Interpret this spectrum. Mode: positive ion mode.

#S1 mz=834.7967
184.072 19 C9H12O4+•
345.212 3
346.221 4
533.480 3
535.505 4
537.523 100 C35H69O3+
547.466 4
561.523 72 C37H69O3+
563.535 5 C37H71O3+
565.536 3
565.557 6 C37H73O3+
565.581 4
575.508 22
577.517 5 C37H69O4+
774.579 19
817.736 3
817.779 19
834.795 95 precursor
Call: Tentative composition C53H104NO5+. RT = 652 s

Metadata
Species: Mus musculus
Treatment: high-fat diet plus streptozotocin
Time: 16 weeks of age
Material: plasma
Strain: C57BL/6
Study: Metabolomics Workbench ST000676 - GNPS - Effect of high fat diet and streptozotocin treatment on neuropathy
